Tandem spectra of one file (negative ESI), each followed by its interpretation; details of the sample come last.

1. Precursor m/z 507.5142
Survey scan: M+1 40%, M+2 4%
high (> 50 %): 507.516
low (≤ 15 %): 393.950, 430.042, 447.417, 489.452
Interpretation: Best ion formula, uncertain: C34H67O2-. A better scan would help confirm this. It comes off at 7.4 min. CE 20.

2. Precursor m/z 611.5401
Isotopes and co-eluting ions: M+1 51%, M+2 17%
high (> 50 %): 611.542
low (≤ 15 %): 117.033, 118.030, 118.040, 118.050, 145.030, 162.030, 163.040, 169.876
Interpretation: [M-H]- of C41H72O3; a weak lead is Randilongin, CCCCCCCCCCCCCCCCCCCCCCCCCCCCCCCCOC(=O)C=Cc1ccc(O)cc1 or something close to it. Class: Cinnamic acids and derivatives. A better scan would help confirm this. (p = 0.62). It comes off at 7.4 min. CE 20.
Peak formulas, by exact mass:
- m/z 611.542 C41H71O3- precursor
- m/z 163.040 C9H7O3-
- m/z 145.030 C9H5O2-
- m/z 117.033 C8H5O-
Chance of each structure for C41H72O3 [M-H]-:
- Randilongin, CCCCCCCCCCCCCCCCCCCCCCCCCCCCCCCCOC(=O)C=Cc1ccc(O)cc1, p=0.62
- something else, p=0.38

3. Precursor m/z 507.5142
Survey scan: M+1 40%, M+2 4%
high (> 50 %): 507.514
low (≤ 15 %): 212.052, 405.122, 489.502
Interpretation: Likely formula C34H68O2 ([M-H]-, ion C34H67O2-). It comes off at 7.4 min. CE 20.

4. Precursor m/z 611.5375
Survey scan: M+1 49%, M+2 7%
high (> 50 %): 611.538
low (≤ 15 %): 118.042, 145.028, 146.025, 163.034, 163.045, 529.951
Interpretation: Ion formula C41H71O3-; adduct and structure open. A better scan would help confirm this. It comes off at 7.4 min. CE 20.

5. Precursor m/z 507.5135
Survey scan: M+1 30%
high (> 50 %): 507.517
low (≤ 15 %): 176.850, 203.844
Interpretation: Best ion formula, uncertain: C34H67O2-. A better scan would help confirm this. It comes off at 7.4 min. CE 20.

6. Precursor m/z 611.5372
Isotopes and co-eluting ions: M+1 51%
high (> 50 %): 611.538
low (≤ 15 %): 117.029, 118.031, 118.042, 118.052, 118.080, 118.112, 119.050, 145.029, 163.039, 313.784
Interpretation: [M-H]- of C41H72O3; a weak lead is Randilongin, CCCCCCCCCCCCCCCCCCCCCCCCCCCCCCCCOC(=O)C=Cc1ccc(O)cc1 or something close to it. Class: Cinnamic acids and derivatives. (p = 0.57). It comes off at 7.4 min. CE 20.
Peak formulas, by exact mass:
- m/z 611.538 C41H71O3- precursor
- m/z 163.039 C9H7O3-
- m/z 145.029 C9H5O2-
- m/z 119.050 C8H7O-
Chance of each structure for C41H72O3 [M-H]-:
- Randilongin, CCCCCCCCCCCCCCCCCCCCCCCCCCCCCCCCOC(=O)C=Cc1ccc(O)cc1, p=0.57
- something else, p=0.43

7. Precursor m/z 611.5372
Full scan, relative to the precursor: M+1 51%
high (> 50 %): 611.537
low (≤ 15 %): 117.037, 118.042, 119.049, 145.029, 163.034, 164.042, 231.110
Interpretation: [M-H]- of C41H72O3; a weak lead is Randilongin, CCCCCCCCCCCCCCCCCCCCCCCCCCCCCCCCOC(=O)C=Cc1ccc(O)cc1 or something close to it. Class: Cinnamic acids and derivatives. (p = 0.60). It comes off at 7.4 min. CE 20.
Peak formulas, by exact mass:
- m/z 611.537 C41H71O3- precursor
- m/z 145.029 C9H5O2-
- m/z 119.049 C8H7O-
Chance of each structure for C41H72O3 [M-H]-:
- Randilongin, CCCCCCCCCCCCCCCCCCCCCCCCCCCCCCCCOC(=O)C=Cc1ccc(O)cc1, p=0.60
- something else, p=0.40

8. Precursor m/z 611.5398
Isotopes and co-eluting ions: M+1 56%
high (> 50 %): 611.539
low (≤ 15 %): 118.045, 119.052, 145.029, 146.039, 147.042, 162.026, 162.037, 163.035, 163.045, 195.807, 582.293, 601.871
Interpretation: Ion formula C41H71O3-; adduct and structure open. A better scan would help confirm this. It comes off at 7.4 min. CE 20.

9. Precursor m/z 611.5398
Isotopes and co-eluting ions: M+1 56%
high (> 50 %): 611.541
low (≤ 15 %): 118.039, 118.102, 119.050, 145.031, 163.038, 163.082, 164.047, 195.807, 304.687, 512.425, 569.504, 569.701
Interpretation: Likely Randilongin, CCCCCCCCCCCCCCCCCCCCCCCCCCCCCCCCOC(=O)C=Cc1ccc(O)cc1 or a close isomer (C41H72O3, [M-H]-). Class: Cinnamic acids and derivatives. (p = 0.70). It comes off at 7.4 min. CE 20.
Peak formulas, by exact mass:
- m/z 611.541 C41H71O3- precursor
- m/z 145.031 C9H5O2-
- m/z 119.050 C8H7O-
Chance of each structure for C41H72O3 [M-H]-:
- Randilongin, CCCCCCCCCCCCCCCCCCCCCCCCCCCCCCCCOC(=O)C=Cc1ccc(O)cc1, p=0.70
- something else, p=0.30

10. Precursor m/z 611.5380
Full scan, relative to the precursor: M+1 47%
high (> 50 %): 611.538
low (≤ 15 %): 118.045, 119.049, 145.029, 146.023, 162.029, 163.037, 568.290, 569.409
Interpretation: Ion formula C41H71O3-; adduct and structure open. A better scan would help confirm this. It comes off at 7.4 min. CE 20.

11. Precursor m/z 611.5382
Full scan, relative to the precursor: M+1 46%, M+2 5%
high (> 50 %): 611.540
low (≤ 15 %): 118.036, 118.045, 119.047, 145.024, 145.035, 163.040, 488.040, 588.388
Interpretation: Ion formula C41H71O3-; adduct and structure open. A better scan would help confirm this. It comes off at 7.4 min. CE 20.

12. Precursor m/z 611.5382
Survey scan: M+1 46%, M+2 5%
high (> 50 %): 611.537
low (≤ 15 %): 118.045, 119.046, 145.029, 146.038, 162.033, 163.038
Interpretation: [M-H]- of C41H72O3; a weak lead is Randilongin, CCCCCCCCCCCCCCCCCCCCCCCCCCCCCCCCOC(=O)C=Cc1ccc(O)cc1 or something close to it. Class: Cinnamic acids and derivatives. (p = 0.60). It comes off at 7.5 min. CE 20.
Peak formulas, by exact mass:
- m/z 611.537 C41H71O3- precursor
- m/z 145.029 C9H5O2-
Chance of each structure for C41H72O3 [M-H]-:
- Randilongin, CCCCCCCCCCCCCCCCCCCCCCCCCCCCCCCCOC(=O)C=Cc1ccc(O)cc1, p=0.60
- something else, p=0.40

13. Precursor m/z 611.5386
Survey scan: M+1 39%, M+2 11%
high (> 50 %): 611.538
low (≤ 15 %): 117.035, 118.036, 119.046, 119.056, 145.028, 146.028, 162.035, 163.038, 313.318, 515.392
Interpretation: Ion formula C41H71O3-; adduct and structure open. A better scan would help confirm this. It comes off at 7.5 min. CE 20.

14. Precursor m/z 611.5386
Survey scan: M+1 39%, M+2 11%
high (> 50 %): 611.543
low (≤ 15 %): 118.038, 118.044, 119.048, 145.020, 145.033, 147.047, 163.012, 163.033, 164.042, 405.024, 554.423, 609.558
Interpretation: Ion formula C41H71O3-; adduct and structure open. A better scan would help confirm this. It comes off at 7.5 min. CE 20.

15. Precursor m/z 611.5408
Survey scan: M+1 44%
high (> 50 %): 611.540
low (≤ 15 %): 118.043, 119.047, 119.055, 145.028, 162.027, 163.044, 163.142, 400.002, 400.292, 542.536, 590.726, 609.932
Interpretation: Likely formula C41H72O3 ([M-H]-, ion C41H71O3-). Class: Cinnamic acids and derivatives. A better scan would help confirm this. (p = 0.91). It comes off at 7.5 min. CE 20.
Peak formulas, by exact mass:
- m/z 611.540 C41H71O3- precursor
- m/z 145.028 C9H5O2-
Chance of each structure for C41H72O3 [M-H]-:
- Randilongin, CCCCCCCCCCCCCCCCCCCCCCCCCCCCCCCCOC(=O)C=Cc1ccc(O)cc1, p=0.30
- something else, p=0.70

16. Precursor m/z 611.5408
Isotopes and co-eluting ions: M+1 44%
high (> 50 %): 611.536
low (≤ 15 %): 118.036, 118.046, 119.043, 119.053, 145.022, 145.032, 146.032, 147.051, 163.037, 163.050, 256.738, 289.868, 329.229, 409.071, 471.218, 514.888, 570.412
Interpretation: Ion formula C41H71O3-; adduct and structure open. A better scan would help confirm this. It comes off at 7.5 min. CE 20.

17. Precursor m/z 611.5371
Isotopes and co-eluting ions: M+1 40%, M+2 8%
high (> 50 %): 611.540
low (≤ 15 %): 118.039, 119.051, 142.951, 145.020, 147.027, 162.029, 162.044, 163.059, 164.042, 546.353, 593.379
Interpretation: Ion formula C41H71O3-; adduct and structure open. A better scan would help confirm this. It comes off at 7.5 min. CE 20.

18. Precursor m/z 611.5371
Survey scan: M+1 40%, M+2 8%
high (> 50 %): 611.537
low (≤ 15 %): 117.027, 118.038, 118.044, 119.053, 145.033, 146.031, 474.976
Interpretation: Ion formula C41H71O3-; adduct and structure open. A better scan would help confirm this. It comes off at 7.5 min. CE 20.

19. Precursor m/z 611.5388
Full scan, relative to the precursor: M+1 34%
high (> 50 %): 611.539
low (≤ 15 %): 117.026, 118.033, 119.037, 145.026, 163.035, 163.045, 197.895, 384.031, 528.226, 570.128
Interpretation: Ion formula C41H71O3-; adduct and structure open. A better scan would help confirm this. It comes off at 7.5 min. CE 20.

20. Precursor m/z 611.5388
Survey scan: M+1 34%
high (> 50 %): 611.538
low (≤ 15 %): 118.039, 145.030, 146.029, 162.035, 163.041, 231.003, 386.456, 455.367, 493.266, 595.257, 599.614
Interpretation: Likely formula C41H72O3 ([M-H]-, ion C41H71O3-). Class: Cinnamic acids and derivatives. A better scan would help confirm this. (p = 0.91). It comes off at 7.5 min. CE 20.
Peak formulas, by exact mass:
- m/z 611.538 C41H71O3- precursor
- m/z 163.041 C9H7O3-
- m/z 145.030 C9H5O2-
Chance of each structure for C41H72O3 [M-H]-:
- Randilongin, CCCCCCCCCCCCCCCCCCCCCCCCCCCCCCCCOC(=O)C=Cc1ccc(O)cc1, p=0.30
- something else, p=0.70

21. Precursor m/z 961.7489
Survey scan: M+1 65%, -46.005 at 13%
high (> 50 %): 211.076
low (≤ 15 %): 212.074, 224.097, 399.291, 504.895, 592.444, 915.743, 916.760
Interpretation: Best ion formula, uncertain: C61H101O8-. (p = 0.59). It comes off at 7.7 min. CE 20.
Peak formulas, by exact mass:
- m/z 915.743 C60H99O6- loss of CH2O2
- m/z 211.076 C14H11O2-

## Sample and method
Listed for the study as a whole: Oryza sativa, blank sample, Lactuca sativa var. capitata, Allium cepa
Instrument: Waters Xevo G2 Q-Tof
This injection: organism: Fragaria x ananassa; tissue: calyx
Title: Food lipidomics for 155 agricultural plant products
